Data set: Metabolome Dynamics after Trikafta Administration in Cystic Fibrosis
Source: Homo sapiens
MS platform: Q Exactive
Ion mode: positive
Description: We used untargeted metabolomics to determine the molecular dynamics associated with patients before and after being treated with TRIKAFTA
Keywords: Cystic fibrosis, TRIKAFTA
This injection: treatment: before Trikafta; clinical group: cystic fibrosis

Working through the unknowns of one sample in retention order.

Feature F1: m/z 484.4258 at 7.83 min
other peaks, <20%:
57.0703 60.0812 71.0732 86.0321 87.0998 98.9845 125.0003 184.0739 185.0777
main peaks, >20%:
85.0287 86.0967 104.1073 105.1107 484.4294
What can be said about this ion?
Fragments with one fitting formula: 104.1073 C5H14NO+, 86.0967 C5H12N+, 85.0287 C4H5O2+, 60.0812 C3H10N+. Often a marker: 104.1073 (choline), 85.0287 (the acylcarnitine marker); isomers are possible.

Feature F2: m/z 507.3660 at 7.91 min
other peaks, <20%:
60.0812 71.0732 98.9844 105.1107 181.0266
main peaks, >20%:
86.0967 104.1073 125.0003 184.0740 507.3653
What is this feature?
Tentatively the lipid LPC O-18:2 (C26H52NO6P, [M+H]+). What was isolated is the M+1 isotope of that ion.

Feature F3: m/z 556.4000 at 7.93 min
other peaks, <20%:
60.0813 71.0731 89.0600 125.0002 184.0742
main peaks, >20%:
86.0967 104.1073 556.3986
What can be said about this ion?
Fragments with one fitting formula: 104.1073 C5H14NO+, 86.0967 C5H12N+, 60.0813 C3H10N+. Often a marker: 104.1073 (choline); isomers are possible.

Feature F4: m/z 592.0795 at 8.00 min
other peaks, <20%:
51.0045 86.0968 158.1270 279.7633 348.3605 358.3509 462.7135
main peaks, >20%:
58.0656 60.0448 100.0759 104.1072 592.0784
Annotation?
Fragments with one fitting formula: 104.1072 C5H14NO+, 100.0759 C5H10NO+, 86.0968 C5H12N+, 60.0448 C2H6NO+, 58.0656 C3H8N+. Often a marker: 104.1072 (choline), 86.0968 (leucine or isoleucine immonium); isomers are possible.

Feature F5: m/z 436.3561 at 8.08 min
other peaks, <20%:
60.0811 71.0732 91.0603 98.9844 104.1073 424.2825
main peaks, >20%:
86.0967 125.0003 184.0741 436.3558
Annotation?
[M+H]+ of C23H50NO4P; a weak lead is 2-[hydroxy(octadecoxy)phosphoryl]oxyethyl-trimethylazanium, CCCCCCCCCCCCCCCCCCOP(=O)([O-])OCC[N+](C)(C)C or something close to it. Class: Organonitrogen compounds.
Assigned peaks: 60.0811: C3H10N+; 86.0967: C5H12N+; 98.9844: H4O4P+; 104.1073: C5H14NO+; 125.0003: C2H6O4P+; 184.0741: C5H15NO4P+; 436.3558: precursor
Possible structures (probability): 69% 2-[hydroxy(octadecoxy)phosphoryl]oxyethyl-trimethylazanium, CCCCCCCCCCCCCCCCCCOP(=O)([O-])OCC[N+](C)(C)C as [M+H]+; 3% CCCCCCCCCCCCCCCCC(C)OP(=O)(O)OCC[N+](C)(C)C as [M+H]+; 28% something else

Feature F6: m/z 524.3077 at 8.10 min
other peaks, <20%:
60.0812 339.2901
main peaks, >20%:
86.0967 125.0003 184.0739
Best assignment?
Fragments with one fitting formula: 86.0967 C5H12N+, 60.0812 C3H10N+.

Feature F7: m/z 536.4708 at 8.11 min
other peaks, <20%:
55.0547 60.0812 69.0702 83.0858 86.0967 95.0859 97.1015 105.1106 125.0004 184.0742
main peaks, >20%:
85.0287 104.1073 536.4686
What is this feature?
Tentatively the lipid CAR 26:2 (C33H61NO4, [M+H]+).
Assigned peaks: 55.0547: C4H7+; 60.0812: C3H10N+; 69.0702: C5H9+; 83.0858: C6H11+; 85.0287: C4H5O2+; 86.0967: C5H12N+; 95.0859: C7H11+; 97.1015: C7H13+; 104.1073: C5H14NO+; 536.4686: precursor

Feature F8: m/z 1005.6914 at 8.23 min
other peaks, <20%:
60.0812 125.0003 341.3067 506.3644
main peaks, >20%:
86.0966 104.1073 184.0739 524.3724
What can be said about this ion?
Fragments with one fitting formula: 104.1073 C5H14NO+, 86.0966 C5H12N+, 60.0812 C3H10N+. Often a marker: 104.1073 (choline); isomers are possible.

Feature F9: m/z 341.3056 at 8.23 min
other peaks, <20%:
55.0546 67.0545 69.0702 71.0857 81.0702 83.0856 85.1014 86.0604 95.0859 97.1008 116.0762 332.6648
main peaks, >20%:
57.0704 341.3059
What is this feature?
Tentatively the lipid MG 18:0 (C21H42O4, [M+H-H2O]+).
Assigned peaks: 55.0546: C4H7+; 57.0704: C4H9+; 67.0545: C5H7+; 69.0702: C5H9+; 71.0857: C5H11+; 81.0702: C6H9+; 83.0856: C6H11+; 85.1014: C6H13+; 95.0859: C7H11+; 97.1008: C7H13+; 341.3059: precursor

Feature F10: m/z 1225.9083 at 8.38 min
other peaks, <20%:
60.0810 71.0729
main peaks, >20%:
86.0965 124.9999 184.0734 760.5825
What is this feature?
Fragments with one fitting formula: 86.0965 C5H12N+, 60.0810 C3H10N+.

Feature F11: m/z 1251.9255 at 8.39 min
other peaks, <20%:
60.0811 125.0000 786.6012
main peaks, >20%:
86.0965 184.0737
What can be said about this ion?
Fragments with one fitting formula: 86.0965 C5H12N+, 60.0811 C3H10N+.

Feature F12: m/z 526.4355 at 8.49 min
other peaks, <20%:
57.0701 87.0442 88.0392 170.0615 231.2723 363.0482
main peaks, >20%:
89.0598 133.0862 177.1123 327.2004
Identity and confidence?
Fragments with one fitting formula: 133.0862 C6H13O3+, 89.0598 C4H9O2+, 88.0392 C3H6NO2+, 87.0442 C4H7O2+. Often a marker: 133.0862 (polyethylene glycol unit), 89.0598 (polyethylene glycol unit); isomers are possible.

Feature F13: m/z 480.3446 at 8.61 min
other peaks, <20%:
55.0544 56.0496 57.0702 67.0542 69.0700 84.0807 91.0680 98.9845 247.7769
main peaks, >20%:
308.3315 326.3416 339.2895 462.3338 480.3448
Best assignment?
Probably LPE O-19:1, C24H50NO6P, as [M+H]+.
Assigned peaks: 55.0544: C4H7+; 56.0496: C3H6N+; 57.0702: C4H9+; 67.0542: C5H7+; 69.0700: C5H9+; 84.0807: C5H10N+; 98.9845: H4O4P+; 308.3315: C21H42N+; 326.3416: C21H44NO+; 339.2895: C21H39O3+; 462.3338: C24H49NO5P+; 480.3448: precursor

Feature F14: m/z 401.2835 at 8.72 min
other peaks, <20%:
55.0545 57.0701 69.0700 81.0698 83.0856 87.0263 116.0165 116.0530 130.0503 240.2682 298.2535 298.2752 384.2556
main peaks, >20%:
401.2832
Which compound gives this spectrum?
Ion C21H41N2O3S+, likely [M+H]+ of C21H40N2O3S; structure open.
Assigned peaks: 55.0545: C4H7+; 57.0701: C4H9+; 69.0700: C5H9+; 81.0698: C6H9+; 83.0856: C6H11+; 87.0263: C4H7S+; 116.0165: C4H6NOS+; 116.0530: C5H10NS+; 130.0503: C5H8NO3+; 240.2682: C16H34N+; 298.2535: C21H32N+; 298.2752: C18H36NO2+; 384.2556: C21H38NO3S+; 401.2832: precursor
Possible structures for C21H40N2O3S [M+H]+ (probability): 19% CCCCCCCCCCCCCCCC1NC(C(=O)NCC(=O)O)CS1 (in silico); 81% something else

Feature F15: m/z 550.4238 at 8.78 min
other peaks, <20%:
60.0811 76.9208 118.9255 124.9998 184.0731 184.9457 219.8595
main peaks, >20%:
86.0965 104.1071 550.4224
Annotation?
Probably LPC O-21:1, C29H60NO6P, as [M+H]+.
Assigned peaks: 60.0811: C3H10N+; 86.0965: C5H12N+; 104.1071: C5H14NO+; 124.9998: C2H6O4P+; 184.0731: C5H15NO4P+; 550.4224: precursor

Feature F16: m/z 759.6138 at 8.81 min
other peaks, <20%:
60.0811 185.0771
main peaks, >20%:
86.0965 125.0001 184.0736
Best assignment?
Fragments with one fitting formula: 86.0965 C5H12N+, 60.0811 C3H10N+.

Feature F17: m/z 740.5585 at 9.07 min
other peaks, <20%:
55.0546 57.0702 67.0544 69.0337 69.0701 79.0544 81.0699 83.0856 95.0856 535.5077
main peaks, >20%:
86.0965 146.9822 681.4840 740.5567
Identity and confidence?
Probably PC O-32:1, C40H80NO7P, as [M+Na]+.
Assigned peaks: 55.0546: C4H7+; 57.0702: C4H9+; 67.0544: C5H7+; 69.0337: C4H5O+; 69.0701: C5H9+; 79.0544: C6H7+; 81.0699: C6H9+; 83.0856: C6H11+; 86.0965: C5H12N+; 95.0856: C7H11+; 146.9822: C2H5NaO4P+; 681.4840: C37H71NaO7P+; 740.5567: precursor

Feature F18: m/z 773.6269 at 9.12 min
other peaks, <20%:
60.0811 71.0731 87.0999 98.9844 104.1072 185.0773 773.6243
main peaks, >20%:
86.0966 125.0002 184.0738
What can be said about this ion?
Probably PC O-36:2, C44H86NO7P, as [M+H]+. What was isolated is the M+1 isotope of that ion.

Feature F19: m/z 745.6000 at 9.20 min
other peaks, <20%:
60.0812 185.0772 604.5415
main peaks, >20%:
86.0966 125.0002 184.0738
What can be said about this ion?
Fragments with one fitting formula: 86.0966 C5H12N+, 60.0812 C3H10N+. Tentative formulas, best first: C45H82N2O4P+ (score 0.09, explains 92%).

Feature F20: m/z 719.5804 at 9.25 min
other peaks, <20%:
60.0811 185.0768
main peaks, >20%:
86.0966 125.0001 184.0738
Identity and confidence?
Probably PC O-32:1, C40H80NO7P, as [M+H]+. What was isolated is the M+1 isotope of that ion.

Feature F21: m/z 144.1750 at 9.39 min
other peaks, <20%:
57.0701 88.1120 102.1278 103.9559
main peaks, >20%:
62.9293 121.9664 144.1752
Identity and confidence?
Tentative composition C9H22N+. Some main peaks are unassigned, so the spectrum may be mixed.

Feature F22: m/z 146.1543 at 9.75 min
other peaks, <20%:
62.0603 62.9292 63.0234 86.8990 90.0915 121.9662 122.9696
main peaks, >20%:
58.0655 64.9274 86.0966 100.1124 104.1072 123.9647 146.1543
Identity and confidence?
Ion C8H20NO+, likely [M+H]+ of C8H19NO; structure open. Class: Organonitrogen compounds.
Assigned peaks: 58.0655: C3H8N+; 62.0603: C2H8NO+; 86.0966: C5H12N+; 90.0915: C4H12NO+; 100.1124: C6H14N+; 104.1072: C5H14NO+; 146.1543: precursor
Possible structures for C8H19NO [M+H]+ (probability): 16% CCCC[N+](C)([O-])CCC (in silico); 7% N-ethyl-N-propylpropan-1-amine oxide, CCC[N+]([O-])(CC)CCC; 77% something else

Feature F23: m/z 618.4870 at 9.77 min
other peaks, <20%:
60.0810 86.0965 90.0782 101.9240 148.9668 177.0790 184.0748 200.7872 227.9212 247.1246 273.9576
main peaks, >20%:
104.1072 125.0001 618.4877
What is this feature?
Probably LPC O-26:2, C34H68NO6P, as [M+H]+.
Assigned peaks: 60.0810: C3H10N+; 86.0965: C5H12N+; 104.1072: C5H14NO+; 125.0001: C2H6O4P+; 184.0748: C12H10NO+; 618.4877: precursor

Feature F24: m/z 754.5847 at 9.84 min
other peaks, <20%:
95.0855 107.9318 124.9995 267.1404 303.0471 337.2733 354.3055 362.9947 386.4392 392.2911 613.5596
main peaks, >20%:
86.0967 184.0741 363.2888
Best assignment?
Fragments with one fitting formula: 95.0855 C7H11+, 86.0967 C5H12N+.

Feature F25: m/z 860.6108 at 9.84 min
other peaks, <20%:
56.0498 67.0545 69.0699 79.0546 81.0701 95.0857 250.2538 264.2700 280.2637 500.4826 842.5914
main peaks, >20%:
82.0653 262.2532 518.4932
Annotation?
Tentatively the lipid Hex2Cer 34:2;O2 (C46H85NO13, [M+H]+).
Assigned peaks: 56.0498: C3H6N+; 67.0545: C5H7+; 69.0699: C5H9+; 79.0546: C6H7+; 81.0701: C6H9+; 82.0653: C5H8N+; 95.0857: C7H11+; 250.2538: C17H32N+; 262.2532: C18H32N+; 280.2637: C18H34NO+; 500.4826: C34H62NO+; 518.4932: C34H64NO2+
